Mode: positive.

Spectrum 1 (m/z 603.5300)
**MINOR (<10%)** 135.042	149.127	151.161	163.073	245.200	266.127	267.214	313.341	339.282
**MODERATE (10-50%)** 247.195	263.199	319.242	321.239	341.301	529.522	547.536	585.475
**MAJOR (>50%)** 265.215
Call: Best ion formula, uncertain: C39H71O4+. This scan alone may not settle the call. It comes off at 35.1 min.

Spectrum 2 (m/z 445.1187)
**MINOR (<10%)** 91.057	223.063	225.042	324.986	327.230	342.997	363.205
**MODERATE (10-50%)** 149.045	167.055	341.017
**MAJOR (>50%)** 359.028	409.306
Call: Likely siloxane background ion. (p = 0.95). It comes off at 35.2 min.

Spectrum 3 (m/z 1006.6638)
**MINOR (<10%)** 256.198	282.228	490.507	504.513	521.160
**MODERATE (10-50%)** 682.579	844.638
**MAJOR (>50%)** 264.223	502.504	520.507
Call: Best ion formula, uncertain: C52H96NO17+. Much of the strong signal is not assigned to this ion. It comes off at 35.3 min.

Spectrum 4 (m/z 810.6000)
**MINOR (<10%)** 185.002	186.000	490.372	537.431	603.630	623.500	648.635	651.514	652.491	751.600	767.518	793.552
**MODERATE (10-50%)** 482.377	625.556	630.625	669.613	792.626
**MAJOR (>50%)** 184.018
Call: Best ion formula, uncertain: C46H85NO8P+. It comes off at 35.4 min.

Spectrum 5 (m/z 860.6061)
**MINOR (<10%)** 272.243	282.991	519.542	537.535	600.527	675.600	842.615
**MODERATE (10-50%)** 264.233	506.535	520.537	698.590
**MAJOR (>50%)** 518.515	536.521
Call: The ion is C46H86NO13+. This scan alone may not settle the call. It comes off at 35.4 min.

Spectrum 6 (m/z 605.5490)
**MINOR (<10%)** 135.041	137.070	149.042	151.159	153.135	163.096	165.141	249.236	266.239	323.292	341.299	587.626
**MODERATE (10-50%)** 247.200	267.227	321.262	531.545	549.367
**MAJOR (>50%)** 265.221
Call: Best ion formula, uncertain: C39H73O4+. This scan alone may not settle the call. Much of the strong signal is not assigned to this ion. It comes off at 35.6 min.

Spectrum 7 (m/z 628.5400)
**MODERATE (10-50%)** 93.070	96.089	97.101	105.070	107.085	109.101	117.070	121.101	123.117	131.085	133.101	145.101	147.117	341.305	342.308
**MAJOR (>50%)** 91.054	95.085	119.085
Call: Best ion formula, uncertain: C41H71O4+. It comes off at 35.7 min.

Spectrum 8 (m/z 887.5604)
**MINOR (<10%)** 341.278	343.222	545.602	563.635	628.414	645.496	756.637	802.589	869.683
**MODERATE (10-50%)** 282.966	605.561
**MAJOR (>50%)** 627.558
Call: Tentatively the lipid PI 38:4 (C47H83O13P, [M+H]+). This scan alone may not settle the call. (p = 0.69). It comes off at 35.7 min.
Peak assignments: m/z 605.561 C36H78O4P+; m/z 627.558 C38H75O6+

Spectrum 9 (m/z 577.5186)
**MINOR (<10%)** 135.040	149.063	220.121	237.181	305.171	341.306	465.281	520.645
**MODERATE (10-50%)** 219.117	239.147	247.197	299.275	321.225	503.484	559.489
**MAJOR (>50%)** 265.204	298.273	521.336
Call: Best ion formula, uncertain: C37H69O4+. This scan alone may not settle the call. Much of the strong signal is not assigned to this ion. It comes off at 35.9 min.

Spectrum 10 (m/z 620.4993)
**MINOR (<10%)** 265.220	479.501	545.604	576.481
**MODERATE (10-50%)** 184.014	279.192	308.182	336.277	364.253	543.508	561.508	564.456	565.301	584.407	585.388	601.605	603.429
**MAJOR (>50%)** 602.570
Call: The ion is C34H71NO6P+. This scan alone may not settle the call. It comes off at 35.9 min.

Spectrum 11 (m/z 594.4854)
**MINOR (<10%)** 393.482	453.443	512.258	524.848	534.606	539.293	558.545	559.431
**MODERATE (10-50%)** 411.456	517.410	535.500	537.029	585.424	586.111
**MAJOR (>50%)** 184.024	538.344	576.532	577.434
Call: The ion is C32H69NO6P+. This scan alone may not settle the call. Much of the strong signal is not assigned to this ion. It comes off at 36.2 min.

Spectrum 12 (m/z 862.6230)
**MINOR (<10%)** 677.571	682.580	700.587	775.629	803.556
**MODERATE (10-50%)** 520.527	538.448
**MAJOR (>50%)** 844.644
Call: Best ion formula, uncertain: C46H88NO13+. This scan alone may not settle the call. Much of the strong signal is not assigned to this ion. It comes off at 36.2 min.

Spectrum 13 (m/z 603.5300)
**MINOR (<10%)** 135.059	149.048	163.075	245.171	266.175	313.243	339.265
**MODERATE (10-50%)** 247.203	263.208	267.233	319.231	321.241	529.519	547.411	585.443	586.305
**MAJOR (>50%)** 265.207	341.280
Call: The ion is C39H71O4+. This scan alone may not settle the call. Much of the strong signal is not assigned to this ion. It comes off at 36.2 min.

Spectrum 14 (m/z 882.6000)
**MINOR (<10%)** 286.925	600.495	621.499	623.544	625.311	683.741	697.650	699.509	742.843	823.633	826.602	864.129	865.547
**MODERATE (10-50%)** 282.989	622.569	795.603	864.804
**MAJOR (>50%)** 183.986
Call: Best ion formula, uncertain: C52H85NO8P+. This scan alone may not settle the call. It comes off at 36.4 min.

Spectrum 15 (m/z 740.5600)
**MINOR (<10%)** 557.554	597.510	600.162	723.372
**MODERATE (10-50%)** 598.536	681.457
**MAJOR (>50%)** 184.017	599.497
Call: Best ion formula, uncertain: C42H79NO7P+. This scan alone may not settle the call. (p = 0.57). It comes off at 36.4 min.

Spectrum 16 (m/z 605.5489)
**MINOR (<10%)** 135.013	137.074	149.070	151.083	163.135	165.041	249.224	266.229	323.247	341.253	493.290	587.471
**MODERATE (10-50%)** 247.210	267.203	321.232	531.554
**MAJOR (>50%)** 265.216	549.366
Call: Best ion formula, uncertain: C39H73O4+. It comes off at 36.6 min.

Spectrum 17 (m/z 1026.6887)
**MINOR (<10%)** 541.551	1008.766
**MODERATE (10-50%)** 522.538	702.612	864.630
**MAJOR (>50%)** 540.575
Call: Best ion formula, uncertain: C52H100NO18+. This scan alone may not settle the call. Much of the strong signal is not assigned to this ion. It comes off at 37.1 min.

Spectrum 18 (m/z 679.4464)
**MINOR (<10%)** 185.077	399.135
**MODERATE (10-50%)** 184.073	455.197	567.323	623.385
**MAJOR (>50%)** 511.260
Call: Likely formula C42H63O5P ([M+H]+, ion C42H64O5P+). (p = 0.81). It comes off at 37.2 min.
Peak assignments: m/z 455.197 C26H32O5P+; m/z 511.260 C30H40O5P+ (C12H24 lost); m/z 567.323 C34H48O5P+ (C8H16 lost); m/z 623.385 C38H56O5P+ (C4H8 lost)

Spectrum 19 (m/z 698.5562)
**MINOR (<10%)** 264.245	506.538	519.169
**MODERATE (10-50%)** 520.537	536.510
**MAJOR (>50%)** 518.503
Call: Likely inorganic or metal-containing ion. (p = 0.80). It comes off at 37.3 min.

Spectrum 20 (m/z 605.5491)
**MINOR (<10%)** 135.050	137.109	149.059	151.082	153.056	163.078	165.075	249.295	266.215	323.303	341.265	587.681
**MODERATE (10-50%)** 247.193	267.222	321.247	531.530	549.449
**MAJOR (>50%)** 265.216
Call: The ion is C39H73O4+. This scan alone may not settle the call. It comes off at 37.8 min.

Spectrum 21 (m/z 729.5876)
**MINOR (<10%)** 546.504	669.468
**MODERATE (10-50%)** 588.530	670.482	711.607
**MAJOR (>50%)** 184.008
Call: Likely formula C41H81N2O6P ([M+H]+, ion C41H82N2O6P+). This scan alone may not settle the call. (p = 0.79). It comes off at 37.9 min.

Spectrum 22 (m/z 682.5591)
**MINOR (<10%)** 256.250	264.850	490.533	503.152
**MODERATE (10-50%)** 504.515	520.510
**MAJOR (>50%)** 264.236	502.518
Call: Likely inorganic or metal-containing ion. (p = 0.80). It comes off at 38.4 min.

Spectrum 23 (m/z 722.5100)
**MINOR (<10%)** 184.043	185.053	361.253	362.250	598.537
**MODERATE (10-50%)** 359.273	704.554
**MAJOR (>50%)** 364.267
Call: Best ion formula, uncertain: C41H73NO7P+. It comes off at 38.7 min.

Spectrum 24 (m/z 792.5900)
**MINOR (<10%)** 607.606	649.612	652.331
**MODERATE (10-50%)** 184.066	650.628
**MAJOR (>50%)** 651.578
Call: Best ion formula, uncertain: C46H83NO7P+. This scan alone may not settle the call. It comes off at 38.9 min.

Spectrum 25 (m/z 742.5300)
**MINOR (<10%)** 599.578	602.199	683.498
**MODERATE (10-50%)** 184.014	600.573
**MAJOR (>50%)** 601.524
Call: Best ion formula, uncertain: C39H78NNaO8P+. This scan alone may not settle the call. It comes off at 39.5 min.

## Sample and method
Organism or sample type: Homo sapiens
Instrument: LTQ Orbitrap Velos
Preparation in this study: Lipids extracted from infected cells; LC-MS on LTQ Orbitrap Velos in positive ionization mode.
Sample metadata: strain: 2B4; method: lipidomics, positive ionization, LTQ Orbitrap Velos; treatment: icSARS-CoV delta ORF6 mutant infection; time: 60 h post-infection; dose: MOI 5; material: cells
Dataset: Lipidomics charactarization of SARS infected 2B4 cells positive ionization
Keywords: proteomics
